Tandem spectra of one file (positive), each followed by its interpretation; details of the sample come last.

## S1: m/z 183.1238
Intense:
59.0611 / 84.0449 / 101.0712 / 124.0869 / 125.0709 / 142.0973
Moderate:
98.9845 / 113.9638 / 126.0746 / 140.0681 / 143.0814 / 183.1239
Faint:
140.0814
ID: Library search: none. No formula scored well. Fragments with one fitting formula: 142.0973 C6H12N3O+, 125.0709 C6H9N2O+, 124.0869 C6H10N3+, 101.0712 C4H9N2O+, 84.0449 C4H6NO+, 59.0611 C2H7N2+. Possible markers: 84.0449 (glutamate or glutamine fragment). Retention 21.4 min.

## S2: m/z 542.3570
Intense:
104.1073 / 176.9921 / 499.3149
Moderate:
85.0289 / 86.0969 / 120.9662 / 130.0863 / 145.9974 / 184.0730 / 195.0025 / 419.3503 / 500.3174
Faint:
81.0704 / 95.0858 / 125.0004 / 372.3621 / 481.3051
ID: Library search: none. No formula scored well. Fragments with one fitting formula: 130.0863 C6H12NO2+, 104.1073 C5H14NO+, 86.0969 C5H12N+, 85.0289 C4H5O2+. Possible markers: 104.1073 (choline). Retention 21.4 min.

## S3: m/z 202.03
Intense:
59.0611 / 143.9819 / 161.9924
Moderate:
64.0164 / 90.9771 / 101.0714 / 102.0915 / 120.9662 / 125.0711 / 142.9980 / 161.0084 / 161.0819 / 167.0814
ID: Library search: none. No formula scored well. Fragments with one fitting formula: 59.0611 C2H7N2+. Retention 21.3 min.

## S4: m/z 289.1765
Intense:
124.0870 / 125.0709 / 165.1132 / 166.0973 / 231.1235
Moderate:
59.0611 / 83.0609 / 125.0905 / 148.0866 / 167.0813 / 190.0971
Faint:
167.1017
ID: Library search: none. No formula scored well. Fragments with one fitting formula: 125.0709 C6H9N2O+, 124.0870 C6H10N3+, 83.0609 C4H7N2+, 59.0611 C2H7N2+. Retention 21.4 min.

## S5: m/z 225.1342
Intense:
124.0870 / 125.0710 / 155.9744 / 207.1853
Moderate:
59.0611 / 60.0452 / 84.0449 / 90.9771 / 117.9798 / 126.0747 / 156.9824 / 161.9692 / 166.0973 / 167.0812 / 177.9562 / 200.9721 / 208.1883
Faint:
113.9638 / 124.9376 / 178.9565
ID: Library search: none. No formula scored well. Fragments with one fitting formula: 166.0973 C8H12N3O+, 125.0710 C6H9N2O+, 124.0870 C6H10N3+, 84.0449 C4H6NO+, 59.0611 C2H7N2+. Retention 21.4 min.

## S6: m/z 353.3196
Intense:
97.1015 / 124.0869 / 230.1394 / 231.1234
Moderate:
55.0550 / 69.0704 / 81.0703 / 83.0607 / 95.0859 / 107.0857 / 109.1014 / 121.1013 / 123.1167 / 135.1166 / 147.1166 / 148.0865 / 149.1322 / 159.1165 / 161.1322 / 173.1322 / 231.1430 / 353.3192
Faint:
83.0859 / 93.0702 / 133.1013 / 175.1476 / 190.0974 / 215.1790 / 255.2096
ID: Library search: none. No formula scored well. Fragments with one fitting formula: 147.1166 C11H15+, 135.1166 C10H15+, 124.0869 C6H10N3+, 123.1167 C9H15+, 121.1013 C9H13+, 109.1014 C8H13+, 107.0857 C8H11+, 97.1015 C7H13+, 95.0859 C7H11+, 83.0607 C4H7N2+, 81.0703 C6H9+, 69.0704 C5H9+, 55.0550 C4H7+. Retention 21.3 min.

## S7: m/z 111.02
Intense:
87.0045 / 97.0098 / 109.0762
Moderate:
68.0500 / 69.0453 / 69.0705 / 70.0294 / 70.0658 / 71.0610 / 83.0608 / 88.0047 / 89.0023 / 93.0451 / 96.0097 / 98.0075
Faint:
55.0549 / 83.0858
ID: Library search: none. No formula scored well. Retention 21.4 min.

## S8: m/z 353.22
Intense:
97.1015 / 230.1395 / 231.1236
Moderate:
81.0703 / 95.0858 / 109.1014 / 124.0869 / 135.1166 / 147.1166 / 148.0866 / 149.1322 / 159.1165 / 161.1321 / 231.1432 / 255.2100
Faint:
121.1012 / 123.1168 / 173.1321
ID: Likely magnesium adduct ion: MgC13H35N3O4S+. This scan alone may not settle the call. Retention 21.4 min.

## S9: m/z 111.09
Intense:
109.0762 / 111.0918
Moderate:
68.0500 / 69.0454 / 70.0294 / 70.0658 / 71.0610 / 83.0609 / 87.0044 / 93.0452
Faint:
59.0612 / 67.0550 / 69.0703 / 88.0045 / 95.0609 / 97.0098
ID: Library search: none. No formula scored well. Fragments with one fitting formula: 109.0762 C6H9N2+. Retention 21.3 min.

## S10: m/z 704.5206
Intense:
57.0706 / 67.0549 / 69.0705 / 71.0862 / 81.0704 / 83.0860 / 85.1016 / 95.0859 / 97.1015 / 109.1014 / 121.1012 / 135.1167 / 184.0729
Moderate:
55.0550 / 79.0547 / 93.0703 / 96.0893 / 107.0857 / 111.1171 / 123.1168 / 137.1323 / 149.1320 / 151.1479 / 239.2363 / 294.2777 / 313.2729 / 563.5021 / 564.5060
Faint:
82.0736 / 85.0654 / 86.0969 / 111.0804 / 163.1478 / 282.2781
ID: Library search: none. No formula scored well. Fragments with one fitting formula: 137.1323 C10H17+, 135.1167 C10H15+, 123.1168 C9H15+, 121.1012 C9H13+, 111.1171 C8H15+, 109.1014 C8H13+, 107.0857 C8H11+, 97.1015 C7H13+, 95.0859 C7H11+, 93.0703 C7H9+, 85.1016 C6H13+, 83.0860 C6H11+, 81.0704 C6H9+, 79.0547 C6H7+, 71.0862 C5H11+, 69.0705 C5H9+, 67.0549 C5H7+, 57.0706 C4H9+, 55.0550 C4H7+. Retention 21.4 min.

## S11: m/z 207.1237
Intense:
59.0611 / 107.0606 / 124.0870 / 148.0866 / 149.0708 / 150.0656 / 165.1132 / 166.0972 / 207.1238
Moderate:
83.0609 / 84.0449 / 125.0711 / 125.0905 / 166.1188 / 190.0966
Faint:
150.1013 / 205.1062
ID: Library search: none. No formula scored well. Fragments with one fitting formula: 125.0711 C6H9N2O+, 124.0870 C6H10N3+, 107.0606 C6H7N2+, 84.0449 C4H6NO+, 83.0609 C4H7N2+, 59.0611 C2H7N2+. Retention 21.3 min.

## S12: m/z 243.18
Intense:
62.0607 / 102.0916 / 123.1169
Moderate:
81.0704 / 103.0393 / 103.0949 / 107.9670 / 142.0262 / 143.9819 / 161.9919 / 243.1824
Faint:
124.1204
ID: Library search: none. No formula scored well. Fragments with one fitting formula: 102.0916 C5H12NO+, 81.0704 C6H9+, 62.0607 C2H8NO+. Retention 21.4 min.

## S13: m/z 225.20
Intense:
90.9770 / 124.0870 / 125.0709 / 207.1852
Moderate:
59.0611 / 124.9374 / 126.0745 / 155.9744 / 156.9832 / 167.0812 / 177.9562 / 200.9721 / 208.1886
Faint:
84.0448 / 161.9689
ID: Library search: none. No formula scored well. Retention 21.3 min.

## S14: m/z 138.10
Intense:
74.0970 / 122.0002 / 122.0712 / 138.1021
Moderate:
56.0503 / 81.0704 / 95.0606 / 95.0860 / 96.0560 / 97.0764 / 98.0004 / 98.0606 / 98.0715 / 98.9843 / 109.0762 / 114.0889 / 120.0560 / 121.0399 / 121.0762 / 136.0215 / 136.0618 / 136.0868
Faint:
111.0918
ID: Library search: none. No formula scored well. Fragments with one fitting formula: 74.0970 C4H12N+. Retention 21.3 min.

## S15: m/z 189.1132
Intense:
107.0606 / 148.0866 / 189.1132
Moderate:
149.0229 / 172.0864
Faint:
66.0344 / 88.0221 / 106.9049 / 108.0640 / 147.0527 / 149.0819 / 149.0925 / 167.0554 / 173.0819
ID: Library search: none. No formula scored well. Fragments with one fitting formula: 107.0606 C6H7N2+, 66.0344 C4H4N+. Retention 21.4 min.

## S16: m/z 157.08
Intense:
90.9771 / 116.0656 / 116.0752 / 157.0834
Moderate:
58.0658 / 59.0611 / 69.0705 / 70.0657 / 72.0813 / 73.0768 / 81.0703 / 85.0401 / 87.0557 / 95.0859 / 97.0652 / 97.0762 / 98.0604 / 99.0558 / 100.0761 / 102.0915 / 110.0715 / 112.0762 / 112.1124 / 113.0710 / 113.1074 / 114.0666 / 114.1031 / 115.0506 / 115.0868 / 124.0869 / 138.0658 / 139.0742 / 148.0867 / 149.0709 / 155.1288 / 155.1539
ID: Reads as inorganic or metal-containing ion. This scan alone may not settle the call. Retention 21.3 min.

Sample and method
Sample origin: Nostoc punctiforme
MS platform: Q Exactive
Preparation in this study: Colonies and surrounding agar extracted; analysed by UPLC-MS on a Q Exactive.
Medium: BG110 agar (no nitrogen)
Genotype: wild type
Strain: ATCC 29133 (PCC 73102)
Extract: colony and surrounding agar
Title: Nostoc punctiforme ATCC 29133
Repository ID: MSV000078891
